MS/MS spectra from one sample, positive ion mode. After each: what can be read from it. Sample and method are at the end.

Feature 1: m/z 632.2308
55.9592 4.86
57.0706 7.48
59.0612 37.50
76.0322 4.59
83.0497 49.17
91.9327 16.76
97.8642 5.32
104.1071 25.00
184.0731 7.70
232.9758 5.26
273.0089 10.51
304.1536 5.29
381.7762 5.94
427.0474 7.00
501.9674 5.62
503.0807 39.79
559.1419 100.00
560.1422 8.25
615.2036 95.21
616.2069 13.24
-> Neutral losses: NH3 to 615.2036. Small ions: 104.1071 C5H14NO+, 59.0612 C2H7N2+, 57.0706 C4H9+. Often a marker: 104.1071 (choline); isomers are possible. Tentative formulas, best first: C26H38N3O15+, score 0.37. It comes off at 205 s.

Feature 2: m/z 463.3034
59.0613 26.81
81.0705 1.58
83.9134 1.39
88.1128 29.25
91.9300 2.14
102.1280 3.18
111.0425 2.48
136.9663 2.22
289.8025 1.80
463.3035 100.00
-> Composition C25H44NaO6+; not identified further. This ion alone may not settle the call. It comes off at 206 s.

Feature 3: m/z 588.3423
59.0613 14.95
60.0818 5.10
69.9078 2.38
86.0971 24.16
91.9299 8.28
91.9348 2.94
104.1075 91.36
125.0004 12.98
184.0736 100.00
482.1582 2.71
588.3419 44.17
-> Small ions: 104.1075 C5H14NO+, 86.0971 C5H12N+, 60.0818 C3H10N+, 59.0613 C2H7N2+. Often a marker: 104.1075 (choline); isomers are possible. It comes off at 210 s.

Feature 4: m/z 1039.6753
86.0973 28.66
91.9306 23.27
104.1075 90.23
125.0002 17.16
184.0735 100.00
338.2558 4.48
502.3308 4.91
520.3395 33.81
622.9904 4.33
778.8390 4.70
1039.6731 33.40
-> Best ion formula, uncertain: C52H101N2O14P2+. Confidence 0.84. It comes off at 200 s.
Fragment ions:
  m/z 86.0973 C5H12N+
  m/z 104.1075 C5H14NO+
  m/z 184.0735 C5H15NO4P+
  m/z 338.2558 C16H36NO6+
  m/z 1039.6731 C52H101N2O14P2+ precursor

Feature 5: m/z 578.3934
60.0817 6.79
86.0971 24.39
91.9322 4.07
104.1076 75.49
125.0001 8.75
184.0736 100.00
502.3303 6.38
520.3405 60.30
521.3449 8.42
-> Small ions: 104.1076 C5H14NO+, 86.0971 C5H12N+, 60.0817 C3H10N+. Often a marker: 104.1076 (choline); isomers are possible. It comes off at 197 s.

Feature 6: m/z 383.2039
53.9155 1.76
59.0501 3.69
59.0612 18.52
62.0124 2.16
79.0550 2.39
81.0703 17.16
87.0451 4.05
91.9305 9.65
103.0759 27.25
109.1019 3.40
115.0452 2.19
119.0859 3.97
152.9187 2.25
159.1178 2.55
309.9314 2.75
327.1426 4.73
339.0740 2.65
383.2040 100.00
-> [M+Na]+ of C18H32O7, probably Tributyl citrate, CCCCOC(=O)CC(O)(CC(=O)OCCCC)C(=O)OCCCC. This ion alone may not settle the call. Confidence 0.74. It comes off at 199 s.
Fragment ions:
  m/z 59.0501 C3H7O+
  m/z 79.0550 C6H7+
  m/z 81.0703 C6H9+
  m/z 87.0451 C4H7O2+
  m/z 103.0759 C5H11O2+ from *C(=O)OCCCC
  m/z 109.1019 C8H13+
  m/z 119.0859 C9H11+
  m/z 159.1178 C12H15+
  m/z 327.1426 C14H24NaO7+ (loss of C4H8)
  m/z 383.2040 C18H32NaO7+ precursor

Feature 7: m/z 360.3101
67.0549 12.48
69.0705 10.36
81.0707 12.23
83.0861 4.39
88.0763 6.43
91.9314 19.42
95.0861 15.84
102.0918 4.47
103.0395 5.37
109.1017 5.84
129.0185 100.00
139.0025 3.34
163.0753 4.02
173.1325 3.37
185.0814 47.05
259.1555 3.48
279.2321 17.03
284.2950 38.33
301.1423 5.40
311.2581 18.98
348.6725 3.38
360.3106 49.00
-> Best ion formula, uncertain: C20H42NO4+. It comes off at 210 s.

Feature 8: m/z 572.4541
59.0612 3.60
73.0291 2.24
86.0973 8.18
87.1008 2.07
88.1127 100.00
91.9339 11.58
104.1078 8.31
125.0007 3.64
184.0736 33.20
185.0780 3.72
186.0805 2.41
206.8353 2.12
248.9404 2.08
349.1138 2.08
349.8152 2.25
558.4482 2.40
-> Small ions: 104.1078 C5H14NO+, 88.1127 C5H14N+, 86.0973 C5H12N+. It comes off at 204 s.

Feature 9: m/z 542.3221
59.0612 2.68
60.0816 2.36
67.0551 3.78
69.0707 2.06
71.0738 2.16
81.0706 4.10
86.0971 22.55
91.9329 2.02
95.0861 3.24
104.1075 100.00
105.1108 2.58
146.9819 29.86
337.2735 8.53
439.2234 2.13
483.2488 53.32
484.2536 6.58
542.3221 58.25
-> Ion C26H50NNaO7P+, likely [M+Na]+ of C26H50NO7P; structure open. Class: Glycerophospholipids. Confidence 0.95. It comes off at 198 s.
Fragment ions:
  m/z 81.0706 C6H9+
  m/z 86.0971 C5H12N+
  m/z 104.1075 C5H14NO+
  m/z 146.9819 C2H5NaO4P+
  m/z 483.2488 C23H41NaO7P+ (loss of C3H9N)
  m/z 542.3221 C26H50NNaO7P+ precursor

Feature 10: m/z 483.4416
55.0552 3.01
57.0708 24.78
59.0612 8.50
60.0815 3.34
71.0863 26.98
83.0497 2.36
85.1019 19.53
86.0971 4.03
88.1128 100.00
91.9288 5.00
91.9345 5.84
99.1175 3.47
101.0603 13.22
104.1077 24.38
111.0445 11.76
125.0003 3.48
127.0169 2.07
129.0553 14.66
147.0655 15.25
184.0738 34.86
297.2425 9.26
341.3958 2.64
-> Small ions: 104.1077 C5H14NO+, 88.1128 C5H14N+, 85.1019 C6H13+, 71.0863 C5H11+, 59.0612 C2H7N2+, 57.0708 C4H9+. Often a marker: 104.1077 (choline); isomers are possible. It comes off at 211 s.

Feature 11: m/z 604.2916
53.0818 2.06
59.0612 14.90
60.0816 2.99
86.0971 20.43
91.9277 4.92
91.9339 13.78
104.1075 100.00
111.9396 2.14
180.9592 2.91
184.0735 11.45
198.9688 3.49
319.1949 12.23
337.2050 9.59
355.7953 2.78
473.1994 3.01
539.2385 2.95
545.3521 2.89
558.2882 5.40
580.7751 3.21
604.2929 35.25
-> Small ions: 104.1075 C5H14NO+, 86.0971 C5H12N+, 59.0612 C2H7N2+. Often a marker: 104.1075 (choline); isomers are possible. It comes off at 197 s.

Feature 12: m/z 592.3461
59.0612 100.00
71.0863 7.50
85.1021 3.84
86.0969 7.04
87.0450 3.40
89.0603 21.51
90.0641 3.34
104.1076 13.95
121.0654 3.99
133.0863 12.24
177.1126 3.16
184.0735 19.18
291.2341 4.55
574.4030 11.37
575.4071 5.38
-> Small ions: 104.1076 C5H14NO+, 89.0603 C4H9O2+, 86.0969 C5H12N+, 71.0863 C5H11+, 59.0612 C2H7N2+. Often a marker: 89.0603 (polyethylene glycol unit); isomers are possible. It comes off at 203 s.

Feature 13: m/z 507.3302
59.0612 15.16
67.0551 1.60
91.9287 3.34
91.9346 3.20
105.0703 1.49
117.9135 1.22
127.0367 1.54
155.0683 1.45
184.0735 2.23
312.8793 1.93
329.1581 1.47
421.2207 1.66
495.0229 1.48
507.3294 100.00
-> Composition C27H48NaO7+; not identified further. This ion alone may not settle the call. It comes off at 203 s.

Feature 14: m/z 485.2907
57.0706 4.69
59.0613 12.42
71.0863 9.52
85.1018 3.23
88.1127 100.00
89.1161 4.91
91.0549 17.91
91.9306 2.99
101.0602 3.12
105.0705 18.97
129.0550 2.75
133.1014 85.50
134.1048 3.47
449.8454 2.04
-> Best ion formula, uncertain: C29H41O6+. This ion alone may not settle the call. Confidence 0.81. It comes off at 210 s.
Fragment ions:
  m/z 57.0706 C4H9+
  m/z 71.0863 C5H11+
  m/z 91.0549 C7H7+
  m/z 105.0705 C8H9+
  m/z 133.1014 C10H13+

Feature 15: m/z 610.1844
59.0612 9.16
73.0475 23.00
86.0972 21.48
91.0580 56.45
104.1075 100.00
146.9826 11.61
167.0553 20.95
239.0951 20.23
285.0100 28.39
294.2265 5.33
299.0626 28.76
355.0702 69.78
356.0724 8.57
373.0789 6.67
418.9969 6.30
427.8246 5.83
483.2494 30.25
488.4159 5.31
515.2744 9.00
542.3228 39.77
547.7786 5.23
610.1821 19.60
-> Likely siloxane background ion. A better scan would help confirm this. Confidence 0.93. It comes off at 203 s.

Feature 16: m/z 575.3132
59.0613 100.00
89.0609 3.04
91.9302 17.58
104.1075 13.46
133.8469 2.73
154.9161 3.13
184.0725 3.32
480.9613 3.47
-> Best ion formula, uncertain: C30H49NaO7P+. This ion alone may not settle the call. Much of the strong signal is not assigned to this ion. It comes off at 213 s.

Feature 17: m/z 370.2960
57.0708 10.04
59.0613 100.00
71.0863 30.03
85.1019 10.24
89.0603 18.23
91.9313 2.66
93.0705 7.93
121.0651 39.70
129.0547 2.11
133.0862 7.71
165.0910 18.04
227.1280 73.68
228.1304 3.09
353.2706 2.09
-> Ion C21H40NO4+, likely [M+NH4]+ of C21H36O4; structure open. Confidence 0.98. It comes off at 213 s.
Fragment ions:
  m/z 57.0708 C4H9+
  m/z 71.0863 C5H11+
  m/z 85.1019 C6H13+
  m/z 93.0705 C7H9+
  m/z 121.0651 C8H9O+
  m/z 165.0910 C10H13O2+
  m/z 227.1280 C12H19O4+
Ranked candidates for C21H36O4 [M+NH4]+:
  23% CCCCCCC(C)(C)c1ccc(OCCOCCOCCO)cc1
  4% CCCCCC(C)(CC)c1ccc(OCCOCCOCCO)cc1
  73% not listed

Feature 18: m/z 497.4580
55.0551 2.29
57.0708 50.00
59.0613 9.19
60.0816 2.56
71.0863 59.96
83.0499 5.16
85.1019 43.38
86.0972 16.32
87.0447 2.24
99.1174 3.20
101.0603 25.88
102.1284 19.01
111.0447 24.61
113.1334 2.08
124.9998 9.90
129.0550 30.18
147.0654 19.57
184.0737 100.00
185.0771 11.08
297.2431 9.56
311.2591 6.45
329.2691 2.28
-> Small ions: 102.1284 C6H16N+, 86.0972 C5H12N+, 85.1019 C6H13+, 71.0863 C5H11+, 59.0613 C2H7N2+, 57.0708 C4H9+. It comes off at 212 s.

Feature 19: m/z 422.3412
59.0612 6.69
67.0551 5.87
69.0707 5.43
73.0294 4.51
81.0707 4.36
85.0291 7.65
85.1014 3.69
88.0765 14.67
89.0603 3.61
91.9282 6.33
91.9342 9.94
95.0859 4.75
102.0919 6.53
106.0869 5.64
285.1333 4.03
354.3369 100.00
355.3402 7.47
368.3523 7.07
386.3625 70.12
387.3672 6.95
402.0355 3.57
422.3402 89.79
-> Small ions: 106.0869 C4H12NO2+, 88.0765 C4H10NO+, 85.0291 C4H5O2+, 69.0707 C5H9+, 67.0551 C5H7+, 59.0612 C2H7N2+. It comes off at 197 s.

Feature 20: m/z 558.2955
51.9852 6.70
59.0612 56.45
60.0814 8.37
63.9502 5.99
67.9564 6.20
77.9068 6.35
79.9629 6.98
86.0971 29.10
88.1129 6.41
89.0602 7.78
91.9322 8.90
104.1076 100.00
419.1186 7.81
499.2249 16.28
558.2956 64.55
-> Neutral losses: C3H9N to 499.2249. Small ions: 104.1076 C5H14NO+, 89.0602 C4H9O2+, 88.1129 C5H14N+, 86.0971 C5H12N+, 60.0814 C3H10N+, 59.0612 C2H7N2+. Often a marker: 104.1076 (choline), 86.0971 (leucine or isoleucine immonium); isomers are possible. It comes off at 199 s.

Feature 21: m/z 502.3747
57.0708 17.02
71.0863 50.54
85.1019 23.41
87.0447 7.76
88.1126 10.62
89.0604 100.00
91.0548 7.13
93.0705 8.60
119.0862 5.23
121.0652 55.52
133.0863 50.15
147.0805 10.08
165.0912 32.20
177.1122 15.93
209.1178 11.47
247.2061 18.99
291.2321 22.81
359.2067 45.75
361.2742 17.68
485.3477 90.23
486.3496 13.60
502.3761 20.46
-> Tentatively CCCCCCCCCc1ccc(OCCOCCOCCOCCOCCOCCO)cc1 or a related isomer (C27H48O7, [M+NH4]+). Class: Benzene and substituted derivatives. Confidence 0.51. It comes off at 201 s.
Fragment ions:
  m/z 57.0708 C4H9+
  m/z 71.0863 C5H11+
  m/z 85.1019 C6H13+
  m/z 87.0447 C4H7O2+
  m/z 91.0548 C7H7+
  m/z 93.0705 C7H9+
  m/z 119.0862 C9H11+
  m/z 121.0652 C8H9O+
  m/z 147.0805 C10H11O+
  m/z 165.0912 C10H13O2+
  m/z 209.1178 C12H17O3+
  m/z 247.2061 C17H27O+
  m/z 359.2067 C18H31O7+
  m/z 485.3477 C27H49O7+ (loss of NH3)
  m/z 502.3761 C27H52NO7+ precursor
Ranked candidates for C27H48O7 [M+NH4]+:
  21% CCCCCCC(C)(C)c1ccc(OCCOCCOCCOCCOCCOCCO)cc1
  14% CCCCCCCCCc1ccc(OCCOCCOCCOCCOCCOCCO)cc1
  65% not listed

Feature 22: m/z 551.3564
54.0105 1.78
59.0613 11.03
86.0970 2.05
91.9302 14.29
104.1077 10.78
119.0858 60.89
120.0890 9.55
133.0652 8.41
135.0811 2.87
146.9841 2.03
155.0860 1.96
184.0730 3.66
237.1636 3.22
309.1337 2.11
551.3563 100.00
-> Tentatively CCCCCCCCCc1ccc(OCCOCCOCCOCCOCCOCCOCCO)cc1 (C29H52O8, [M+Na]+). This ion alone may not settle the call. Confidence 0.60. It comes off at 200 s.
Fragment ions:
  m/z 119.0858 C9H11+
  m/z 133.0652 C9H9O+
  m/z 135.0811 C9H11O+
  m/z 551.3563 C29H52NaO8+ precursor

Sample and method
Source: Homo sapiens
Acquired on: Q-Exactive
Preparation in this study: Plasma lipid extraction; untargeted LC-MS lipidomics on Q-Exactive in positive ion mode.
Method: positive mode LC-MS, Q-Exactive
Clinical group: early-stage lung cancer
Material: plasma
Data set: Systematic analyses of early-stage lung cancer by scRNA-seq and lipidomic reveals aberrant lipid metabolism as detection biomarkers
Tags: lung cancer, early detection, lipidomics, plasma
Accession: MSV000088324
